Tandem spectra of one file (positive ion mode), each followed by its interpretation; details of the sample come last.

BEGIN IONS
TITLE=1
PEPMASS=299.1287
79.053 3
105.045 4
105.069 10 C8H9+
107.049 100 C7H7O+ (*Cc1cccc(O)c1)
108.051 5
117.070 3
121.066 3
131.050 3
131.086 3
133.065 82 C9H9O+
134.069 5
144.058 3
145.065 37 C10H9O+
146.070 3
149.059 6
155.060 5
159.080 8 C11H11O+
169.072 4
217.103 3
220.087 3
227.088 2
233.097 2
235.116 3
245.098 6
247.079 4
248.086 3
263.106 8
264.114 2
END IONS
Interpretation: [M+H]+ of C18H18O4, probably Enterolactone, O=C1OCC(Cc2cccc(O)c2)C1Cc1cccc(O)c1. Likely class: Furanoid lignans. (p = 0.76). RT 5.2 min.
Ranked candidates for C18H18O4 [M+H]+: Enterolactone, O=C1OCC(Cc2cccc(O)c2)C1Cc1cccc(O)c1 (0.76) | not listed (0.24)

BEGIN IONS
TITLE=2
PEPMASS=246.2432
106.086 16 C4H12NO2+
123.045 5
228.233 25 C14H30NO+
246.243 100 C14H32NO2+ (precursor)
END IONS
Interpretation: Ion formula C14H32NO2+; adduct and structure open. (p = 1.00). RT 5.2 min.
Ranked candidates for C14H28O2 [M+NH4]+: Myristic acid, CCCCCCCCCCCCCC(=O)O (0.27) | not listed (0.73)

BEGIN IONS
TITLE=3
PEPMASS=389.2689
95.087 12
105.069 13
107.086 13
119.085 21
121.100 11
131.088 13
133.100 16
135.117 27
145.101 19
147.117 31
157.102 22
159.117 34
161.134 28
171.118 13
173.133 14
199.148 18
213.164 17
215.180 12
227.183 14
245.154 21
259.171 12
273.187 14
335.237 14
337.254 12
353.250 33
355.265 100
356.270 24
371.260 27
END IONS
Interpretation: Ion formula C24H37O4+; adduct and structure open. RT 5.3 min.

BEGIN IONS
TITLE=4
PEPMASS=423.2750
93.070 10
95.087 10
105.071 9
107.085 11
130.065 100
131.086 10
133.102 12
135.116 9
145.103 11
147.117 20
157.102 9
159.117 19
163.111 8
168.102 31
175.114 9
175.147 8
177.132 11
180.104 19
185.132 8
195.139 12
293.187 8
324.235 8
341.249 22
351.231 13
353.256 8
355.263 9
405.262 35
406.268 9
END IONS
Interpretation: Ion formula C24H39O6+; adduct and structure open. A better scan would help confirm this. RT 5.8 min.

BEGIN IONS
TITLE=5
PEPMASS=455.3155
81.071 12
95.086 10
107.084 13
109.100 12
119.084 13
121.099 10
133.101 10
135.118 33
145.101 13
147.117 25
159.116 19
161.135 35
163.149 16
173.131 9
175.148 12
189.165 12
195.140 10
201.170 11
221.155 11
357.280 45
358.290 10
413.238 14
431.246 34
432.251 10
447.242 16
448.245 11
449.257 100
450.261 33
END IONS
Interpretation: By mass alone: 163.149 C12H19+, 147.117 C11H15+, 145.101 C11H13+, 133.101 C10H13+, 95.086 C7H11+, 81.071 C6H9+. No confident formula. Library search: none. RT 6.2 min.

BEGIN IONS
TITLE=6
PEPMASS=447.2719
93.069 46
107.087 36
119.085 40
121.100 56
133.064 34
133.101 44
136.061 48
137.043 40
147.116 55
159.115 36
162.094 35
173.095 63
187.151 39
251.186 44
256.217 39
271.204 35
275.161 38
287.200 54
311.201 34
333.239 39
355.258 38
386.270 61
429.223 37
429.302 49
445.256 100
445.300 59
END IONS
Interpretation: Best ion formula, uncertain: C24H40NaO6+. RT 5.3 min.

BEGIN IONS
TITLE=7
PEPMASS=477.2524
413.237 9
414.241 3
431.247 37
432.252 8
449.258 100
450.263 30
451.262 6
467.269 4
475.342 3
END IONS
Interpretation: Mass differences fit CO to 449.258, CH2O2 to 431.247. No confident formula. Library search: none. RT 6.0 min.

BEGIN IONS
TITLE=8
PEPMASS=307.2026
83.086 5 C6H11+
108.081 3
109.089 3
110.097 4
119.085 3
121.089 3
122.097 71 C8H12N+
123.101 8
126.093 9
136.114 4
164.107 15 C10H14NO+
165.091 2
180.103 8 C10H14NO2+
182.118 100 C10H16NO2+
183.121 13
247.181 17 C15H23N2O+
248.182 3
END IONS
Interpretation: Best ion formula, uncertain: C17H27N2O3+. (p = 0.51). RT 5.1 min.

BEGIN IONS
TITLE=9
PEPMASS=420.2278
121.066 8 C8H9O+
126.091 8 C7H12NO+
143.087 6
147.119 7
241.159 5 C17H21O+
295.143 100 C18H19N2O2+
296.150 20
351.235 9
369.243 6
END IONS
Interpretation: Best ion formula, uncertain: C25H30N3O3+. (p = 0.71). RT 4.8 min.

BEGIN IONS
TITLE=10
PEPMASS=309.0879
156.078 2
180.083 2
205.076 4
206.085 17 C14H10N2+•
207.091 8
217.077 3
218.076 2
221.072 2
232.062 3
235.089 7
263.082 100 C16H11N2O2+
264.087 14
265.091 3
281.091 14 C16H13N2O3+
309.088 5 C17H13N2O4+ (precursor)
END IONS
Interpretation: [M+H]+ of C17H12N2O4, probably Flazin, O=C(O)c1cc2c([nH]c3ccccc32)c(-c2ccc(CO)o2)n1. Likely class: Harmala alkaloids. (p = 0.81). RT 4.9 min.
Ranked candidates for C17H12N2O4 [M+H]+: Flazin, O=C(O)c1cc2c([nH]c3ccccc32)c(-c2ccc(CO)o2)n1 (0.81) | not listed (0.19)

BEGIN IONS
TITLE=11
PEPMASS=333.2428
93.070 29 C7H9+
95.086 30 C7H11+
105.070 28 C8H9+
107.085 42 C8H11+
109.102 18 C8H13+
119.084 26
121.101 19 C9H13+
131.085 31 C10H11+
133.102 32 C10H13+
135.080 18 C9H11O+
135.117 54 C10H15+
143.086 21 C11H11+
145.102 26 C11H13+
147.117 46 C11H15+
149.132 30 C11H17+
157.101 23 C12H13+
159.117 44 C12H15+
161.134 58
171.117 22 C13H15+
173.134 29
175.148 22 C13H19+
185.132 17 C14H17+
187.147 20
279.214 30
297.224 39
315.052 17
315.235 22
333.244 100 C21H33O3+ (precursor)
END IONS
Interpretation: Ion formula C21H33O3+; adduct and structure open. (p = 1.00). RT 5.2 min.
Ranked candidates for C21H32O3 [M+H]+: 21-Hydroxypregnenolone, CC12CCC(O)CC1=CCC1C2CCC2(C)C(C(=O)CO)CCC12 (0.07) | 5beta-dihydrodeoxycorticosterone, CC12CCC(=O)CC1CCC1C2CCC2(C)C(C(=O)CO)CCC12 (0.03) | not listed (0.90)

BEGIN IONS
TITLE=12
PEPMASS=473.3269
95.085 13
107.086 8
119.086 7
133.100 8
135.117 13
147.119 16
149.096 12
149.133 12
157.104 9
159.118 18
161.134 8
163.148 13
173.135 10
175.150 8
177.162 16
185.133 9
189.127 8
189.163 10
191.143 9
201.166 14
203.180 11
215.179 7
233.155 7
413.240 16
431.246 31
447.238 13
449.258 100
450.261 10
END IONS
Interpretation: Ion formula C29H45O5+; adduct and structure open. A better scan would help confirm this. Much of the strong signal is not assigned to this ion. RT 6.2 min.

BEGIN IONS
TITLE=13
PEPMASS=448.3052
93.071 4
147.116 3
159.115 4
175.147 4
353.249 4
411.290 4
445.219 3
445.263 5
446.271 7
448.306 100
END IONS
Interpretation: Best ion formula, uncertain: C26H42NO5+. A better scan would help confirm this. RT 5.3 min.

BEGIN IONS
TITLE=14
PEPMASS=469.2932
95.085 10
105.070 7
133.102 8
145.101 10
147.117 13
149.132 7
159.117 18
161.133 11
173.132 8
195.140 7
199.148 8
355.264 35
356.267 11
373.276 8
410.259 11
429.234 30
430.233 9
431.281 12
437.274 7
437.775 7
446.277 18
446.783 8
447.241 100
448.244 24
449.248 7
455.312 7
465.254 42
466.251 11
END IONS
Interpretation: By mass alone: 173.132 C13H17+, 161.133 C12H17+, 159.117 C12H15+, 147.117 C11H15+, 145.101 C11H13+, 105.070 C8H9+, 95.085 C7H11+. No confident formula. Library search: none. RT 5.7 min.

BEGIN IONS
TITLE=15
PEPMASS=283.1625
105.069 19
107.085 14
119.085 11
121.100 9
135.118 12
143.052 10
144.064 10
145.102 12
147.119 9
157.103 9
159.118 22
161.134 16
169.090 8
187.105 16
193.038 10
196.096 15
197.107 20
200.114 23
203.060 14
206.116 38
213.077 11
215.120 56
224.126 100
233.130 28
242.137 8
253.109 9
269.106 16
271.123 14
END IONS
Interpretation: No confident formula. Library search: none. RT 5.5 min.

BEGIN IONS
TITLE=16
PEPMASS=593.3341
166.086 2
180.102 2
285.159 2
343.166 54 C19H23N2O4+
344.173 100 C19H24N2O4+•
345.179 38
346.183 5
468.250 49 C26H34N3O5+
469.255 27
470.264 23 C26H36N3O5+
471.271 7
591.318 3
593.333 69 C33H45N4O6+ (precursor)
END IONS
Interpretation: Likely formula C33H44N4O6 ([M+H]+, ion C33H45N4O6+). Likely class: Tetrapyrroles and derivatives. (p = 0.87). RT 4.8 min.
Ranked candidates for C33H44N4O6 [M+H]+: CCC1=C(C)C(=O)NC1CC1=NC(=Cc2[nH]c(CC3NC(=O)C(CC)C3C)c(C)c2CCC(=O)O)C(CCC(=O)O)=C1C (in silico) (0.12) | CCC=C(C)C(Cc1[nH]c(C=C2N=C(CC3NC(=O)C(C)=C3CC)C(C)=C2CCC(=O)O)c(CCC(=O)O)c1C)NC=O (0.04) | not listed (0.84)

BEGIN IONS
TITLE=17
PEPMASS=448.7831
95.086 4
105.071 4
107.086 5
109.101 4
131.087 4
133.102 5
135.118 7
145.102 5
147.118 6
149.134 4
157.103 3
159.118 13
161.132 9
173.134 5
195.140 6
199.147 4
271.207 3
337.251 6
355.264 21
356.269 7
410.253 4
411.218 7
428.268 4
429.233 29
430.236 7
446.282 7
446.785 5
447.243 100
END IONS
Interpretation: By mass alone: 161.132 C12H17+, 159.118 C12H15+, 147.118 C11H15+, 145.102 C11H13+, 135.118 C10H15+, 133.102 C10H13+. No confident formula. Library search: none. RT 5.6 min.

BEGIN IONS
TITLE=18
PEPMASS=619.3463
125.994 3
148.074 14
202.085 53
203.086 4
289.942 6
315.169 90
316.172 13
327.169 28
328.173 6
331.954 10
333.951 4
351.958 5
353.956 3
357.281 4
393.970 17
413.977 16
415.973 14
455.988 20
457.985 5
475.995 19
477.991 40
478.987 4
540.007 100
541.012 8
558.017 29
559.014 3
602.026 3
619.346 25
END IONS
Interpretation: Best ion formula, uncertain: C33H48N4NaO6+. A better scan would help confirm this. Much of the strong signal is not assigned to this ion. RT 6.1 min.

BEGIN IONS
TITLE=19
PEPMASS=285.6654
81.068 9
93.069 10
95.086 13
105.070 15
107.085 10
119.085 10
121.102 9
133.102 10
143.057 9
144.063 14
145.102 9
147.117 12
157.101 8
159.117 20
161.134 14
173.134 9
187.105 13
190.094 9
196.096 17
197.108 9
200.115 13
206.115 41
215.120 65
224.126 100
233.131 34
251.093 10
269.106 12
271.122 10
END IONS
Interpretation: No confident formula. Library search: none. RT 5.6 min.

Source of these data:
Organism: Rattus norvegicus
Instrument: impact
Preparation in this study: Cecal contents weighed and extracted with added solvent in deep-well plate; C18 reversed-phase UHPLC, Bruker maXis Impact, positive mode LC-MS/MS.
Method: C18 reversed-phase UHPLC, positive mode, Bruker maXis Impact
Material: cecal content
Accession: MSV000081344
